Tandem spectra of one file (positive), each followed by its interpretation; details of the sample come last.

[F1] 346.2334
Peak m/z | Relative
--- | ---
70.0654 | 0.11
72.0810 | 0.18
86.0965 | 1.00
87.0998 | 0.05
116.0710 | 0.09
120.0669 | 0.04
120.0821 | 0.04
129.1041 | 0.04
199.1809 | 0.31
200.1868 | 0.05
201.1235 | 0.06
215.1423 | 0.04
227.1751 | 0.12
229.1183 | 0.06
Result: Tentatively Leu-Leu-Thr, CC(C)CC(N)C(=O)NC(CC(C)C)C(=O)NC(C(=O)O)C(C)O or a related isomer (C16H31N3O5, [M+H]+). (p = 0.51). RT 91 s.
Annotated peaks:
70.0654 C4H8N+
72.0810 C4H10N+
86.0965 C5H12N+
116.0710 C5H10NO2+
199.1809 C11H23N2O+
201.1235 C9H17N2O3+
215.1423 C15H19O+
227.1751 C12H23N2O2+
229.1183 C10H17N2O4+

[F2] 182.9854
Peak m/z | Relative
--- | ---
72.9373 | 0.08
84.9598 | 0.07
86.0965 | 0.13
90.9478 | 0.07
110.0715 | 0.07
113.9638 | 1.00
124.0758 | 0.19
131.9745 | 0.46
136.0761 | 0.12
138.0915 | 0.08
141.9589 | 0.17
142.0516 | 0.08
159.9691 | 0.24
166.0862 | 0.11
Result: Likely inorganic or metal-containing ion. (p = 0.80). RT 95 s.

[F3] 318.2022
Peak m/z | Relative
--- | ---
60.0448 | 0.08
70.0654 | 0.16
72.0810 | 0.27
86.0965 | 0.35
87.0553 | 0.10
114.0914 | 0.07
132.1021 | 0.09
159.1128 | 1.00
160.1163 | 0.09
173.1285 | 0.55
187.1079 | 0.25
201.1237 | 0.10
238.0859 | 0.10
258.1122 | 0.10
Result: Tentatively Ser-Val-Leu, CC(C)CC(NC(=O)C(NC(=O)C(N)CO)C(C)C)C(=O)O or a related isomer (C14H27N3O5, [M+H]+). Likely class: Carboxylic acids and derivatives. (p = 0.51). RT 103 s.
Annotated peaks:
60.0448 C2H6NO+
70.0654 C4H8N+
72.0810 C4H10N+
86.0965 C5H12N+
87.0553 C3H7N2O+
114.0914 C6H12NO+
132.1021 C6H14NO2+
159.1128 C7H15N2O2+
173.1285 C8H17N2O2+
187.1079 C8H15N2O3+
201.1237 C9H17N2O3+
Chance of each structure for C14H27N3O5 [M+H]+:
Ser-Val-Ile, CCC(C)C(NC(=O)C(NC(=O)C(N)CO)C(C)C)C(=O)O: 20%
Ser-Val-Leu, CC(C)CC(NC(=O)C(NC(=O)C(N)CO)C(C)C)C(=O)O: 15%
Ser-Leu-Val, CC(C)CC(NC(=O)C(N)CO)C(=O)NC(C(=O)O)C(C)C: 7%
not listed: 58%

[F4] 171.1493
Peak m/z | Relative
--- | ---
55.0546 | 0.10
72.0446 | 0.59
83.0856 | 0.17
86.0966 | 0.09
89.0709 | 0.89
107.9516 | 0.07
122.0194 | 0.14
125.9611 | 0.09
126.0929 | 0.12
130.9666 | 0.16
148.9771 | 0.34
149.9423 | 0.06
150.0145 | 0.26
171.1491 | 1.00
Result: Tentatively 3-Cyclohexyl-1,1-dimethylurea, CN(C)C(=O)NC1CCCCC1 (C9H18N2O, [M+H]+). (p = 0.61). RT 95 s.
Annotated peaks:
55.0546 C4H7+
72.0446 C3H6NO+ (C6H13N lost)
83.0856 C6H11+ (C3H8N2O lost)
86.0966 C5H12N+ (C4H7NO lost)
89.0709 C3H9N2O+ (C6H10 lost)
171.1491 precursor
Chance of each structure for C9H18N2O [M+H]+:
3-Cyclohexyl-1,1-dimethylurea, CN(C)C(=O)NC1CCCCC1: 61%
not listed: 39%

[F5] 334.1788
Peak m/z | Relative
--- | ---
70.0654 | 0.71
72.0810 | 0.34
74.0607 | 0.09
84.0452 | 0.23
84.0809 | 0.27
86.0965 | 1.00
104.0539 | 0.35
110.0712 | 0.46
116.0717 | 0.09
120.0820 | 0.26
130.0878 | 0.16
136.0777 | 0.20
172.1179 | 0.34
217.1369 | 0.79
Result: C14H28N3O4S+; most likely C14H27N3O4S as [M+H]+. No structure assigned. (p = 0.76). RT 93 s.
Annotated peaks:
70.0654 C4H8N+
72.0810 C4H10N+
74.0607 C3H8NO+
84.0452 C4H6NO+
84.0809 C5H10N+
86.0965 C5H12N+
104.0539 C4H10NS+
110.0712 C5H8N3+
116.0717 C5H10NO2+
217.1369 C10H21N2OS+

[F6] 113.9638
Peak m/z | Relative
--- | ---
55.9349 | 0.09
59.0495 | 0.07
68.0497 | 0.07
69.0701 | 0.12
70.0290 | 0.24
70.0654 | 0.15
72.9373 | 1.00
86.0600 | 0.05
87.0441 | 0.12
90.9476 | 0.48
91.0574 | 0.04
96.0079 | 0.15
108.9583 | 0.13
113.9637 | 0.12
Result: Reads as iron adduct ion (FeC2H4NO+). (p = 0.97). RT 88 s.

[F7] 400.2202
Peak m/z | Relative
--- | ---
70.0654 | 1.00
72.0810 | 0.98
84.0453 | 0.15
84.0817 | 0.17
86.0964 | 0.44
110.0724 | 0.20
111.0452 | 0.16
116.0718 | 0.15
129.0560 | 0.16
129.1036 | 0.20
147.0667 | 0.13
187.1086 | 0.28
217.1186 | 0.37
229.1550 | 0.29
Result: By mass alone: 86.0964 C5H12N+, 84.0817 C5H10N+, 84.0453 C4H6NO+, 72.0810 C4H10N+, 70.0654 C4H8N+. Often a marker: 86.0964 (leucine or isoleucine immonium), 84.0817 (lysine or pipecolate immonium), 84.0453 (glutamate or glutamine fragment); isomers are possible. RT 92 s.

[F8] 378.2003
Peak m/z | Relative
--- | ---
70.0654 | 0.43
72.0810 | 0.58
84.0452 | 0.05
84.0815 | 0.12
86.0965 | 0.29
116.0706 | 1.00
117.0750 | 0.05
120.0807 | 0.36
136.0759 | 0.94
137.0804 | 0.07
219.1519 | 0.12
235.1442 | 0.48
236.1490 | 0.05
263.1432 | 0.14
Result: Tentatively Val-Tyr-Pro, CC(C)C(N)C(=O)NC(Cc1ccc(O)cc1)C(=O)N1CCCC1C(=O)O or a related isomer (C19H27N3O5, [M+H]+). (p = 0.52). RT 91 s.
Annotated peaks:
70.0654 C4H8N+
72.0810 C4H10N+
84.0452 C4H6NO+
84.0815 C5H10N+
86.0965 C5H12N+
116.0706 C5H10NO2+
120.0807 C8H10N+
136.0759 C8H10NO+
235.1442 C13H19N2O2+
263.1432 C17H17N3+•
Chance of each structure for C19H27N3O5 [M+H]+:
Val-Tyr-Pro, CC(C)C(N)C(=O)NC(Cc1ccc(O)cc1)C(=O)N1CCCC1C(=O)O: 25%
Tyr-Val-Pro, CC(C)C(NC(=O)C(N)Cc1ccc(O)cc1)C(=O)N1CCCC1C(=O)O: 21%
not listed: 54%

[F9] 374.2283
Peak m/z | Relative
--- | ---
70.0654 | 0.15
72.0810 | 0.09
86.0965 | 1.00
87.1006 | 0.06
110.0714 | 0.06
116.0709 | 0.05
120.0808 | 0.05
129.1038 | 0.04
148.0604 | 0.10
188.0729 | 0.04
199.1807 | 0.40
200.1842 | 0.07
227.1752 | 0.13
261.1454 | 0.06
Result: Tentatively Ile-Ile-Glu, CCC(C)C(N)C(=O)NC(C(=O)NC(CCC(=O)O)C(=O)O)C(C)CC or a related isomer (C17H31N3O6, [M+H]+). (p = 0.51). RT 102 s.
Annotated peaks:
70.0654 C4H8N+
72.0810 C4H10N+
86.0965 C5H12N+
110.0714 C5H8N3+
116.0709 C5H10NO2+
120.0808 C8H10N+
148.0604 C5H10NO4+
199.1807 C11H23N2O+
227.1752 C12H23N2O2+
261.1454 C11H21N2O5+
Chance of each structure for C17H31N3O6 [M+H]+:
Ile-Ile-Glu, CCC(C)C(N)C(=O)NC(C(=O)NC(CCC(=O)O)C(=O)O)C(C)CC: 16%
Leu-Leu-Glu, CC(C)CC(N)C(=O)NC(CC(C)C)C(=O)NC(CCC(=O)O)C(=O)O: 10%
Ile-Leu-Glu, CCC(C)C(N)C(=O)NC(CC(C)C)C(=O)NC(CCC(=O)O)C(=O)O: 7%
Leu-Ile-Glu, CCC(C)C(NC(=O)C(N)CC(C)C)C(=O)NC(CCC(=O)O)C(=O)O: 5%
not listed: 62%

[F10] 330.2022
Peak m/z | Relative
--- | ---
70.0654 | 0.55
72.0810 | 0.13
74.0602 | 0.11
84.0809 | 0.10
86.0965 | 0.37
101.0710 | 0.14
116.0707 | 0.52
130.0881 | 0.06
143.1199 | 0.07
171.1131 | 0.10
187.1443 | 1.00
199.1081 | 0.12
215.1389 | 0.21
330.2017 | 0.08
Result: C15H28N3O5+; most likely C15H27N3O5 as [M+H]+. No structure assigned. Likely class: Carboxylic acids and derivatives. (p = 0.97). RT 97 s.
Annotated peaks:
70.0654 C4H8N+
72.0810 C4H10N+
74.0602 C3H8NO+
84.0809 C5H10N+
86.0965 C5H12N+
101.0710 C4H9N2O+
116.0707 C5H10NO2+
171.1131 C8H15N2O2+
187.1443 C9H19N2O2+
199.1081 C9H15N2O3+
215.1389 C10H19N2O3+
330.2017 precursor
Chance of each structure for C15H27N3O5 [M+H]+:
Thr-Ile-Pro, CCC(C)C(NC(=O)C(N)C(C)O)C(=O)N1CCCC1C(=O)O: 17%
Thr-Leu-Pro, CC(C)CC(NC(=O)C(N)C(C)O)C(=O)N1CCCC1C(=O)O: 9%
not listed: 74%

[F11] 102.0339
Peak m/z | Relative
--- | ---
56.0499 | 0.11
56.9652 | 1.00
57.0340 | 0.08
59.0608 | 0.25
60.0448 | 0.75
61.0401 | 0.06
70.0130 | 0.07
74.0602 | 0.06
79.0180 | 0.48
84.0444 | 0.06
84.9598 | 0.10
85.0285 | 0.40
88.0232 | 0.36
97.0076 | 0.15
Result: Unassigned. RT 99 s.

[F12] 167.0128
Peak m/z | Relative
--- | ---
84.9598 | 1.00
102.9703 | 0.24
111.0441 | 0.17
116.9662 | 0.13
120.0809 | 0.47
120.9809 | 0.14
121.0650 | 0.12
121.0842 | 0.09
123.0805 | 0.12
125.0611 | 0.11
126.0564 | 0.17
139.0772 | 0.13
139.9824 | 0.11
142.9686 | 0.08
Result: Likely inorganic or metal-containing ion. This scan alone may not settle the call. (p = 0.78). RT 95 s.

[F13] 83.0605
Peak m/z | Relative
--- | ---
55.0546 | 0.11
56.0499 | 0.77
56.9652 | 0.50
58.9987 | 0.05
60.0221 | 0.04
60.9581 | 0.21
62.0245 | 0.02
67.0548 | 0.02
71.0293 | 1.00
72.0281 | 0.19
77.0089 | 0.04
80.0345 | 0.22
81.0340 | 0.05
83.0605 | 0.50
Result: Best ion formula, uncertain: C4H7N2+. This spectrum alone may not be enough to confirm it. Some main peaks are unassigned, so the spectrum may be mixed. RT 103 s.

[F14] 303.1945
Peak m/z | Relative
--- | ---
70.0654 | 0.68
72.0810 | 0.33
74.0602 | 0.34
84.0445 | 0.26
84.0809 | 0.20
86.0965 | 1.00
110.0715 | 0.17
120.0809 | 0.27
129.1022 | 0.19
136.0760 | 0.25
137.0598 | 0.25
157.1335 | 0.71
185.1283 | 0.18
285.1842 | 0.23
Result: Precursor loses H2O to 285.1842. By mass alone: 86.0965 C5H12N+, 84.0809 C5H10N+, 84.0445 C4H6NO+, 74.0602 C3H8NO+, 72.0810 C4H10N+, 70.0654 C4H8N+. Often a marker: 86.0965 (leucine or isoleucine immonium), 84.0809 (lysine or pipecolate immonium), 84.0445 (glutamate or glutamine fragment); isomers are possible. RT 101 s.

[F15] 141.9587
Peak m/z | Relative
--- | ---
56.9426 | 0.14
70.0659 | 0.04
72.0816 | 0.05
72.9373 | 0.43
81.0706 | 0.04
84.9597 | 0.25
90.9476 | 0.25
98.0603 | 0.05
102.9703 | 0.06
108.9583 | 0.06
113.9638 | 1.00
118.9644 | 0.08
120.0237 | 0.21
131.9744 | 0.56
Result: Likely inorganic or metal-containing ion. (p = 0.80). RT 96 s.

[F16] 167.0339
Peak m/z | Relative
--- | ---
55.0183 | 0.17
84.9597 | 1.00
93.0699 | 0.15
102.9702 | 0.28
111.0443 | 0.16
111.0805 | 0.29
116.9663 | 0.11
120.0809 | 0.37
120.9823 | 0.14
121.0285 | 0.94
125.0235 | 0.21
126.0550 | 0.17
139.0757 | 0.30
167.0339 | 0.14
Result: Precursor loses C2H2O to 125.0235, CH2O2 to 121.0285. By mass alone: 55.0183 C3H3O+. RT 102 s.

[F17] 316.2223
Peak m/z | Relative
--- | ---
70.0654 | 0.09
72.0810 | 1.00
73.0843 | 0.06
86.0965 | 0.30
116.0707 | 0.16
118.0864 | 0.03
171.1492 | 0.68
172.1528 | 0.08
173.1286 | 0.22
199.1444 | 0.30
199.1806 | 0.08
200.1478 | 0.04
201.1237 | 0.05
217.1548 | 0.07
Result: [M+H]+ of C15H29N3O4; probably CC(C)C(N)C(=O)NC(C(=O)NC(C(=O)O)C(C)C)C(C)C or a near isomer. (p = 0.71). RT 99 s.
Annotated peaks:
70.0654 C4H8N+
72.0810 C4H10N+
86.0965 C5H12N+
116.0707 C5H10NO2+
171.1492 C9H19N2O+
173.1286 C8H17N2O2+
199.1444 C10H19N2O2+
199.1806 C11H23N2O+
201.1237 C9H17N2O3+
217.1548 C10H21N2O3+ (C5H9NO lost)
Chance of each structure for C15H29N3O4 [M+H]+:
CC(C)C(N)C(=O)NC(C(=O)NC(C(=O)O)C(C)C)C(C)C: 71%
not listed: 29%

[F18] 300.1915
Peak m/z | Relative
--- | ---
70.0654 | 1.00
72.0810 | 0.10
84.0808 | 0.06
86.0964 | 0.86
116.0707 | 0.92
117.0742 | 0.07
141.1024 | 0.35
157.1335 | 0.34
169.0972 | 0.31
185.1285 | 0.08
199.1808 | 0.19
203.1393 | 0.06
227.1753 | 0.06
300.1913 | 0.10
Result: Tentatively Ala-Pro-Ile, CCC(C)C(NC(=O)C1CCCN1C(=O)C(C)N)C(=O)O or a related isomer (C14H25N3O4, [M+H]+). (p = 0.51). RT 96 s.
Annotated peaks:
70.0654 C4H8N+
72.0810 C4H10N+
84.0808 C5H10N+
86.0964 C5H12N+
116.0707 C5H10NO2+
141.1024 C7H13N2O+
157.1335 C8H17N2O+
169.0972 C8H13N2O2+
185.1285 C9H17N2O2+
199.1808 C11H23N2O+
203.1393 C9H19N2O3+ (C5H7NO lost)
227.1753 C12H23N2O2+ (C2H3NO2 lost)
300.1913 precursor
Chance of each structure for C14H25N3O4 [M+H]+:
Ala-Pro-Ile, CCC(C)C(NC(=O)C1CCCN1C(=O)C(C)N)C(=O)O: 10%
Ala-Pro-Leu, CC(C)CC(NC(=O)C1CCCN1C(=O)C(C)N)C(=O)O: 5%
not listed: 85%

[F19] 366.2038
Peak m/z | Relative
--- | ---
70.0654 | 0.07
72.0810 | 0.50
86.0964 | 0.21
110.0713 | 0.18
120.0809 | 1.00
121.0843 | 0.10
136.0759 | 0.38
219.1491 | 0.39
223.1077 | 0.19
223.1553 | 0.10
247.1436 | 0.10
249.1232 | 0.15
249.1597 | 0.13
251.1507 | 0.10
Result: Tentatively Val-Phe-Thr, CC(C)C(N)C(=O)NC(Cc1ccccc1)C(=O)NC(C(=O)O)C(C)O or a related isomer (C18H27N3O5, [M+H]+). (p = 0.69). RT 94 s.
Annotated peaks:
70.0654 C4H8N+
72.0810 C4H10N+
86.0964 C5H12N+
110.0713 C5H8N3+
120.0809 C8H10N+
136.0759 C8H10NO+
219.1491 C13H19N2O+
223.1077 C11H15N2O3+
223.1553 C10H23O5+
247.1436 C14H19N2O2+
249.1232 C13H17N2O3+
249.1597 C14H21N2O2+
Chance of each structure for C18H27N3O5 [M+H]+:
Val-Phe-Thr, CC(C)C(N)C(=O)NC(Cc1ccccc1)C(=O)NC(C(=O)O)C(C)O: 69%
not listed: 31%

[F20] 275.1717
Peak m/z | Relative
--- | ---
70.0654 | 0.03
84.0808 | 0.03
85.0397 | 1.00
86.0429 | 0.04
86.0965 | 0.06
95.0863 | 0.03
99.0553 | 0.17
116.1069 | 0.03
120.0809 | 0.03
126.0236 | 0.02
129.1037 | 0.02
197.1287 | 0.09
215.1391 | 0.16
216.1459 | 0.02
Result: By mass alone: 99.0553 C4H7N2O+, 86.0965 C5H12N+, 85.0397 C3H5N2O+. Ranked ion formulas (unconfirmed): C11H23N4O4+ (83% of fragment height). RT 90 s.

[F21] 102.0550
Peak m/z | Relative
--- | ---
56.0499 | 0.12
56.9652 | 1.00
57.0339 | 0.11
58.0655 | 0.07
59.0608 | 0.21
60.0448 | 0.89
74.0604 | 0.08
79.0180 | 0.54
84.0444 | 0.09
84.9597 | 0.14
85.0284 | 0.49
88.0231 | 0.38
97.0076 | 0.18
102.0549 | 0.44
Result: Composition C4H8NO2+; not identified further. Some main peaks are unassigned, so the spectrum may be mixed. RT 90 s.

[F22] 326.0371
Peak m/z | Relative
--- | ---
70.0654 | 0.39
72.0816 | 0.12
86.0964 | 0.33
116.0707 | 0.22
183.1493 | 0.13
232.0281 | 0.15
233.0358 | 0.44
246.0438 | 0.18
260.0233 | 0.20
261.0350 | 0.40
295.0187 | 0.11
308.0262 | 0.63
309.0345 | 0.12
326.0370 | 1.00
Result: Likely Urothion, CSc1c(C(O)CO)sc2nc3nc(N)[nH]c(=O)c3nc12 (C11H11N5O3S2, [M+H]+). Likely class: Pteridines and derivatives. (p = 0.76). RT 97 s.
Annotated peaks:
70.0654 C4H8N+
232.0281 C9H6N5OS+ (C2H6O2S lost)
233.0358 C9H7N5OS+•
246.0438 C10H8N5OS+ (CH4O2S lost)
260.0233 C10H6N5O2S+ (CH6OS lost)
295.0187 C10H9N5O2S2+•
308.0262 C11H10N5O2S2+ (H2O lost)
309.0345 C11H11N5O2S2+•
326.0370 precursor
Chance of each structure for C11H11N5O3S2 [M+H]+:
Urothion, CSc1c(C(O)CO)sc2nc3nc(N)[nH]c(=O)c3nc12: 76%
not listed: 24%

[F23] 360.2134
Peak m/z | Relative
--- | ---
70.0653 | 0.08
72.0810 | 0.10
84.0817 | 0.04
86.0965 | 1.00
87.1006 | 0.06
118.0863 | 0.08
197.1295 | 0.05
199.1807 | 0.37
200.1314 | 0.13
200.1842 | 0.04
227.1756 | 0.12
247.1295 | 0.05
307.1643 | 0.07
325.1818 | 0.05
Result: Tentatively Leu-Leu-Asp, CC(C)CC(N)C(=O)NC(CC(C)C)C(=O)NC(CC(=O)O)C(=O)O or a related isomer (C16H29N3O6, [M+H]+). (p = 0.51). RT 96 s.
Annotated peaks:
70.0653 C4H8N+
72.0810 C4H10N+
84.0817 C5H10N+
86.0965 C5H12N+
118.0863 C5H12NO2+
197.1295 C10H17N2O2+
199.1807 C11H23N2O+
200.1314 C13H16N2+•
227.1756 C12H23N2O2+
247.1295 C10H19N2O5+
307.1643 C16H23N2O4+ (2 H2O + NH3 lost)
Chance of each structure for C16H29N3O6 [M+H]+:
Leu-Leu-Asp, CC(C)CC(N)C(=O)NC(CC(C)C)C(=O)NC(CC(=O)O)C(=O)O: 30%
Leu-Ile-Asp, CCC(C)C(NC(=O)C(N)CC(C)C)C(=O)NC(CC(=O)O)C(=O)O: 7%
Ile-Leu-Asp, CCC(C)C(N)C(=O)NC(CC(C)C)C(=O)NC(CC(=O)O)C(=O)O: 5%
Ile-Ile-Asp, CCC(C)C(N)C(=O)NC(C(=O)NC(CC(=O)O)C(=O)O)C(C)CC: 5%
not listed: 53%

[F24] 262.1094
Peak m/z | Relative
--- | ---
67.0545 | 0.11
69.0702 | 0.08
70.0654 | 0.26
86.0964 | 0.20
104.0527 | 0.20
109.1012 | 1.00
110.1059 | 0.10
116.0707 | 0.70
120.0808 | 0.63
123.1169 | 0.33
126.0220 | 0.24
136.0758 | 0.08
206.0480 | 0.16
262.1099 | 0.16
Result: Best ion formula, uncertain: C11H20NO4S+. This scan alone may not settle the call. (p = 0.89). RT 97 s.
Annotated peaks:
67.0545 C5H7+
69.0702 C5H9+
70.0654 C4H8N+
86.0964 C5H12N+
104.0527 C4H10NS+
109.1012 C8H13+
116.0707 C5H10NO2+
120.0808 C8H10N+
123.1169 C9H15+
126.0220 C2H8NO3S+
136.0758 C8H10NO+
206.0480 C7H12NO4S+ (C4H8 lost)
262.1099 precursor

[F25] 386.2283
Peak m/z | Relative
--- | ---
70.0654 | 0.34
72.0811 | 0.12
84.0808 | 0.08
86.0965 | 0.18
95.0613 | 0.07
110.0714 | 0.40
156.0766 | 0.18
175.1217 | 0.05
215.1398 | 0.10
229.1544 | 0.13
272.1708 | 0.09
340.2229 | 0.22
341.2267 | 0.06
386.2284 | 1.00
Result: C18H32N3O6+; most likely C18H31N3O6 as [M+H]+. No structure assigned. (p = 0.85). RT 99 s.
Annotated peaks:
70.0654 C4H8N+
72.0811 C4H10N+
84.0808 C5H10N+
86.0965 C5H12N+
95.0613 C5H7N2+
110.0714 C5H8N3+
156.0766 C6H10N3O2+
215.1398 C10H19N2O3+
229.1544 C11H21N2O3+
340.2229 C17H30N3O4+ (CH2O2 lost)
386.2284 precursor

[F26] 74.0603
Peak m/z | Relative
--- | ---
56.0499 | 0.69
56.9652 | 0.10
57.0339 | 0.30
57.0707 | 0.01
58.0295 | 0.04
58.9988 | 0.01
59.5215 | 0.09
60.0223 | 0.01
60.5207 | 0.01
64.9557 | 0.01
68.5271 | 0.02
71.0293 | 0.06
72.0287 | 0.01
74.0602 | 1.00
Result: C3H8NO+; most likely C3H7NO as [M+H]+. No structure assigned. (p = 0.99). RT 98 s.
Annotated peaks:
56.0499 C3H6N+ (H2O lost)
57.0339 C3H5O+ (NH3 lost)
58.0295 C2H4NO+ (CH4 lost)
74.0602 precursor
Chance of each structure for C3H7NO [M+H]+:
Aminoacetone, CC(=O)CN: 27%
Propanamide, CCC(N)=O: 4%
3-Aminopropanal, NCCC=O: 3%
not listed: 66%

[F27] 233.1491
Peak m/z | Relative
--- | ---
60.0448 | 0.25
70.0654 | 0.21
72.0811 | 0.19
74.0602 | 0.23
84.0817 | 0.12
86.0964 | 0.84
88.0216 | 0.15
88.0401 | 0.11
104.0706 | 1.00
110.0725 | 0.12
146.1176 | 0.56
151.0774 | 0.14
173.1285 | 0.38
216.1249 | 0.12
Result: Composition C10H21N2O4+; not identified further. This scan alone may not settle the call. (p = 0.98). RT 98 s.
Annotated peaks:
60.0448 C2H6NO+
70.0654 C4H8N+
72.0811 C4H10N+
74.0602 C3H8NO+
84.0817 C5H10N+
86.0964 C5H12N+
88.0401 C3H6NO2+
104.0706 C4H10NO2+
146.1176 C7H16NO2+ (C3H5NO2 lost)
173.1285 C8H17N2O2+ (C2H4O2 lost)

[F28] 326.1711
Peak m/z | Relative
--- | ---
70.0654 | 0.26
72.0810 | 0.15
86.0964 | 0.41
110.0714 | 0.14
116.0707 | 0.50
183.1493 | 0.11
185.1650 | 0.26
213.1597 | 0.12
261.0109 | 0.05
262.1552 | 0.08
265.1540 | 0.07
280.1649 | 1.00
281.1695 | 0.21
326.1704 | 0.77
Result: C15H24N3O5+; most likely C15H23N3O5 as [M+H]+. No structure assigned. (p = 0.83). RT 102 s.
Annotated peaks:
70.0654 C4H8N+
72.0810 C4H10N+
86.0964 C5H12N+
110.0714 C5H8N3+
116.0707 C5H10NO2+
183.1493 C10H19N2O+
185.1650 C10H21N2O+
213.1597 C11H21N2O2+
262.1552 C14H20N3O2+ (CH2O2 + H2O lost)
265.1540 C14H21N2O3+ (CH3NO2 lost)
280.1649 C14H22N3O3+ (CH2O2 lost)
326.1704 precursor

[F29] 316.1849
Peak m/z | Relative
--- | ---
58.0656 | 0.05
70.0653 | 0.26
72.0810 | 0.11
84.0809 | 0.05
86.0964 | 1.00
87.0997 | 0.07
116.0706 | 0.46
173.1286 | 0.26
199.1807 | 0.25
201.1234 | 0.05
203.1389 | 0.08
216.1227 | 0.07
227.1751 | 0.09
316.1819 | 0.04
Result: Tentatively Ser-Leu-Pro, CC(C)CC(NC(=O)C(N)CO)C(=O)N1CCCC1C(=O)O or a related isomer (C14H25N3O5, [M+H]+). Likely class: Carboxylic acids and derivatives. (p = 0.52). RT 94 s.
Annotated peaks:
58.0656 C3H8N+
70.0653 C4H8N+
72.0810 C4H10N+
84.0809 C5H10N+
86.0964 C5H12N+
116.0706 C5H10NO2+
173.1286 C8H17N2O2+
199.1807 C11H23N2O+
201.1234 C9H17N2O3+
203.1389 C9H19N2O3+
216.1227 C10H18NO4+
227.1751 C12H23N2O2+ (C2H3NO3 lost)
Chance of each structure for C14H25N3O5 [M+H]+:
Ser-Ile-Pro, CCC(C)C(NC(=O)C(N)CO)C(=O)N1CCCC1C(=O)O: 17%
Ser-Leu-Pro, CC(C)CC(NC(=O)C(N)CO)C(=O)N1CCCC1C(=O)O: 5%
Ile-Ser-Pro, CCC(C)C(N)C(=O)NC(CO)C(=O)N1CCCC1C(=O)O: 5%
not listed: 73%

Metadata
Organism: Mus musculus
Acquired on: Q-Exactive
Preparation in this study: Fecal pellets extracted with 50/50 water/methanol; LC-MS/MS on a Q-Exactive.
Setting: In chamber
Cage: 2
Time: collection 11
Medium: high-fat diet
Extract: 50/50 water/methanol
Treatment: intermittent hypoxia (IHH)
Latitude and longitude as deposited: 32.84 N, 117.26 W
Material: feces
Dose: 8 weeks
Genotype: LDLR knockout
Title: Mouse Fecal Metabolites
Tags: Mouse, Fecal, Feces
